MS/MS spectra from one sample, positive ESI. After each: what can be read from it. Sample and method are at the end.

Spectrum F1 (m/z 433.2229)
- VS [50-100%]: 433.2203 [C24H33O7+ (precursor)]
- S [20-50%]: 95.0857 [C7H11+]
- M [5-20%]: 109.0648 [C7H9O+] / 119.0855 [C9H11+] / 135.0805 [C9H11O+] / 123.0806 [C8H11O+] / 173.1329 / 107.0853 [C8H11+] / 93.0699 [C7H9+] / 121.1014 / 133.1010 / 159.1169 / 109.1013 [C8H13+] / 99.0441 [C5H7O2+] / 283.0598 / 81.0701 [C6H9+] / 149.0960 [C10H13O+] / 145.1013
Annotation: Tentative composition C24H33O7+. (p = 0.59). Elutes at 212 s.

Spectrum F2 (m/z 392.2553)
- VS [50-100%]: 86.0966 [C5H12N+]
- S [20-50%]: 120.0808 [C8H10N+] / 199.1806 [C11H23N2O+] / 233.1651 [C14H21N2O+]
- M [5-20%]: 227.1755 [C12H23N2O2+] / 261.1600 [C15H21N2O2+]
- W [0-5%]: 279.1700 [C15H23N2O3+] / 166.0864 / 392.2559 [C21H34N3O4+ (precursor)] / 132.1019 / 374.2371 / 245.1863 / 119.0858 / 374.1985
Annotation: Tentatively Leu-Ile-Phe, CCC(C)C(NC(=O)C(N)CC(C)C)C(=O)NC(Cc1ccccc1)C(=O)O or a related isomer (C21H33N3O4, [M+H]+). Likely class: Polypeptides. (p = 0.52). Elutes at 210 s.
Chance of each structure for C21H33N3O4 [M+H]+: Leu-Leu-Phe, CC(C)CC(N)C(=O)NC(CC(C)C)C(=O)NC(Cc1ccccc1)C(=O)O 14%; Ile-Leu-Phe, CCC(C)C(N)C(=O)NC(CC(C)C)C(=O)NC(Cc1ccccc1)C(=O)O 5%; Ile-Ile-Phe, CCC(C)C(N)C(=O)NC(C(=O)NC(Cc1ccccc1)C(=O)O)C(C)CC 4%; Leu-Ile-Phe, CCC(C)C(NC(=O)C(N)CC(C)C)C(=O)NC(Cc1ccccc1)C(=O)O 3%; not listed 74%

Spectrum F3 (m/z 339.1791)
- VS [50-100%]: 339.1786 [C18H27O6+ (precursor)]
- M [5-20%]: 292.0840 / 95.0856 [C7H11+] / 145.1011 / 236.0943 / 107.0858 [C8H11+] / 119.0856 [C9H11+] / 321.1726 / 135.0805 [C9H11O+] / 109.0649 [C7H9O+] / 81.0702 [C6H9+] / 293.1364 / 111.0804 [C7H11O+] / 137.0960 [C9H13O+] / 109.1014 [C8H13+] / 123.0805 [C8H11O+]
- W [0-5%]: 173.0965 [C12H13O+] / 303.1618
Annotation: Tentative composition C18H27O6+. This ion alone may not settle the call. (p = 0.75). Elutes at 207 s.

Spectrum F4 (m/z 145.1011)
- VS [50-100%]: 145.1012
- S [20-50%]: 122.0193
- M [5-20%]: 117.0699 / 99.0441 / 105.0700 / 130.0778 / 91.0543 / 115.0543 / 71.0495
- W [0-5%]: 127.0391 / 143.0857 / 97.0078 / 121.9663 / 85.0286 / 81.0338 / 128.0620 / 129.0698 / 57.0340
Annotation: Tentative composition C11H13+. Elutes at 215 s.

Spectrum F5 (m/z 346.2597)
- VS [50-100%]: 60.0449 [C2H6NO+] / 130.1227 [C7H16NO+]
- M [5-20%]: 328.1924 / 328.2505 / 142.1227 [C8H16NO+] / 184.1332 [C10H18NO2+] / 160.1331 [C8H18NO2+] / 173.1182 / 196.1333 / 211.1326 / 95.0857 [C7H11+] / 139.1117 [C9H15O+] / 99.0805 [C6H11O+] / 154.1226 [C9H16NO+] / 310.2368 [C18H32NO3+ loss of 2 H2O] / 109.1011 [C8H13+] / 293.2116 [C18H29O3+ loss of 2 H2O + NH3] / 292.2274 [C18H30NO2+ loss of 3 H2O]
Annotation: Likely formula C18H35NO5 ([M+H]+, ion C18H36NO5+). A better scan would help confirm this. (p = 0.85). Elutes at 222 s.
Chance of each structure for C18H35NO5 [M+H]+: Broussonetine D, O=C(CCCCO)CCCCCCCCC1NC(CO)C(O)C1O 6%; Broussonetine C, O=C(CCCO)CCCCCCCCCC1NC(CO)C(O)C1O 5%; not listed 89%

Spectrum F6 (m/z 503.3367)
- VS [50-100%]: 485.3318
- S [20-50%]: 133.1013 / 119.0855 [C9H11+] / 107.0856 [C8H11+] / 95.0857 [C7H11+] / 121.1015 / 159.1166 / 109.1014 [C8H13+] / 147.1169 / 145.1011 / 123.1167 / 81.0703 [C6H9+] / 173.1327 / 157.1010 / 93.0699 [C7H9+] / 171.1169 / 135.0805 [C9H11O+] / 187.1484
Annotation: Likely formula C30H46O6 ([M+H]+, ion C30H47O6+). (p = 0.82). Elutes at 211 s.

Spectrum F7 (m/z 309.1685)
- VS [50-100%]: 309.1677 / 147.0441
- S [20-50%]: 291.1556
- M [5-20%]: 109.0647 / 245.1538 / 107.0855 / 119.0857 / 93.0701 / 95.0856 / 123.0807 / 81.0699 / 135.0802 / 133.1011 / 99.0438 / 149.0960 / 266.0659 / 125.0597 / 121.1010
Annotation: Low-mass fragments fit 149.0960 C10H13O+, 135.0802 C9H11O+, 125.0597 C7H9O2+, 123.0807 C8H11O+, 119.0857 C9H11+, 109.0647 C7H9O+, 107.0855 C8H11+, 99.0438 C5H7O2+, 95.0856 C7H11+, 93.0701 C7H9+, 81.0699 C6H9+. Elutes at 214 s.

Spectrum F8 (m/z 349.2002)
- VS [50-100%]: 349.2015 [C20H29O5+ (precursor)]
- S [20-50%]: 107.0857 [C8H11+] / 331.1921 / 123.0803 [C8H11O+] / 93.0698 [C7H9+] / 135.0803 [C9H11O+] / 149.0960 [C10H13O+] / 133.1014 / 95.0857 [C7H11+] / 119.0857 [C9H11+] / 81.0701 [C6H9+] / 145.1013 / 165.0908 [C10H13O2+] / 121.1010 / 109.0648 [C7H9O+]
- M [5-20%]: 159.1173 / 137.0961 [C9H13O+] / 285.1846 [C19H25O2+ loss of CH2O2 + H2O]
Annotation: Tentative composition C20H29O5+. (p = 0.64). Elutes at 207 s.

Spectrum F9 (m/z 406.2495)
- VS [50-100%]: 301.1913 [C18H25N2O2+] / 406.2513 [C25H32N3O2+ (precursor)] / 131.0492 [C9H7O+]
- S [20-50%]: 157.1336 [C8H17N2O+] / 188.1070 [C12H14NO+] / 114.0915 [C6H12NO+]
- M [5-20%]: 112.0758 [C6H10NO+] / 70.0656 [C4H8N+] / 84.0811 [C5H10N+] / 276.2068 [C16H26N3O+] / 258.1967 [C16H24N3+] / 160.1118 [C11H14N+] / 98.0963 [C6H12N+] / 143.1180 [C7H15N2O+] / 285.1597 [C17H21N2O2+] / 91.0544 [C7H7+] / 169.1333 [C9H17N2O+] / 103.0542 [C8H7+]
Annotation: Tentatively O=C1CC(c2ccccc2)NCCCN(C(=O)C=Cc2ccccc2)CCCCN1 or a related isomer (C25H31N3O2, [M+H]+). (p = 0.51). Elutes at 200 s.
Chance of each structure for C25H31N3O2 [M+H]+: O=C1CC(c2ccccc2)NCCCN(C(=O)C=Cc2ccccc2)CCCCN1 40%; Celacinnine, O=C(C=Cc1ccccc1)N1CCCCNC(c2ccccc2)CC(O)=NCCC1 17%; not listed 43%

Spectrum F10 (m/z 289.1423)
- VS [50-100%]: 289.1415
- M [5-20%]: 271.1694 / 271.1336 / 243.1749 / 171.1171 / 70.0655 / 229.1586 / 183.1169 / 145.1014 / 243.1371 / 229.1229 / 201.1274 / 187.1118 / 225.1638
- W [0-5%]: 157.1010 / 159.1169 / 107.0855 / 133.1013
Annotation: Losses from the precursor: CH2O2 to 243.1371. Low-mass fragments fit 107.0855 C8H11+, 70.0655 C4H8N+. Elutes at 208 s.

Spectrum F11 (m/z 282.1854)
- VS [50-100%]: 282.1855 [C19H24NO+ (precursor)]
- M [5-20%]: 264.0659 / 225.1271 [C16H17O+ loss of C3H7N]
- W [0-5%]: 70.0654 [C4H8N+] / 267.1629 [C18H21NO+•] / 264.1572 / 236.0733 / 264.1285 / 82.0653 [C5H8N+] / 123.0802 [C8H11O+] / 96.0809 [C6H10N+] / 201.1268 [C14H17O+ loss of C5H7N] / 81.0701 [C6H9+] / 265.1594 [C19H21O+ loss of NH3] / 173.1329 / 119.0858 [C9H11+] / 264.1974 / 254.0811
Annotation: Likely formula C19H23NO ([M+H]+, ion C19H24NO+). (p = 0.74). Elutes at 206 s.

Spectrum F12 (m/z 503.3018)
- VS [50-100%]: 485.3327 / 119.0855 [C9H11+] / 133.1013 / 159.1171 / 95.0856 [C7H11+]
- S [20-50%]: 107.0855 [C8H11+] / 121.1011 / 145.1012 / 109.1013 [C8H13+] / 173.1323 / 503.2945 / 467.3222 / 123.0802 [C8H11O+] / 171.1166 / 123.1168 / 135.1167 / 93.0701 [C7H9+] / 157.1012
Annotation: Tentative composition C29H43O7+. (p = 0.59). Elutes at 211 s.

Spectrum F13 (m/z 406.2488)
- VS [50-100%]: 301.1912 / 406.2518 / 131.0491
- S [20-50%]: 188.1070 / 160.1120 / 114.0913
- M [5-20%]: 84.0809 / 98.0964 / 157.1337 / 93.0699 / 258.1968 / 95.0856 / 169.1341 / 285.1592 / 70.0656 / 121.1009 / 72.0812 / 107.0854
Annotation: Ranked ion formulas (unconfirmed): C25H32N3O2+ (97% of fragment height). If right, neutral C25H31N3O2, [M+H]+. If C25H32N3O2+: peaks explained: 301.1912 C18H25N2O2+, 285.1592 C17H21N2O2+, 258.1968 C16H24N3+, 188.1070 C12H14NO+, 169.1341 C9H17N2O+, 160.1120 C11H14N+, 157.1337 C8H17N2O+, 131.0491 C9H7O+, 114.0913 C6H12NO+, 107.0854 C8H11+, 98.0964 C6H12N+, 95.0856 C7H11+, 93.0699 C7H9+, 84.0809 C5H10N+, 72.0812 C4H10N+, 70.0656 C4H8N+. Elutes at 223 s.

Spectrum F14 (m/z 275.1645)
- VS [50-100%]: 275.1650 [C17H23O3+ (precursor)] / 247.1084
- S [20-50%]: 257.1535 [C17H21O2+ loss of H2O] / 104.1071 / 159.1171 / 215.1432 [C15H19O+ loss of C2H4O2] / 197.1330 [C15H17+ loss of C2H6O3] / 157.1015 / 145.1012 / 95.0855 [C7H11+] / 187.1119 [C13H15O+ loss of C4H8O2] / 229.1585 [C16H21O+ loss of CH2O2] / 184.0736 / 211.1484 [C16H19+ loss of CH2O2 + H2O] / 119.0856 [C9H11+]
- M [5-20%]: 173.1326 / 191.0818 / 257.1150
Annotation: Ion formula C17H23O3+; adduct and structure open. (p = 0.98). Elutes at 207 s.

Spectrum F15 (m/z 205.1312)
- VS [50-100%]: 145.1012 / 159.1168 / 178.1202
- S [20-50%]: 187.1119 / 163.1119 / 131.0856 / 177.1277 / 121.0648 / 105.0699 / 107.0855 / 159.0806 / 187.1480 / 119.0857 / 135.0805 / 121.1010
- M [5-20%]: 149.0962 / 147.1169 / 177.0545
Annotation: Losses from the precursor: HCN to 178.1202. Low-mass fragments fit 107.0855 C8H11+. Elutes at 203 s.

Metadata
Source given for the study: environmental samples
Mass spectrometer: Q Exactive
This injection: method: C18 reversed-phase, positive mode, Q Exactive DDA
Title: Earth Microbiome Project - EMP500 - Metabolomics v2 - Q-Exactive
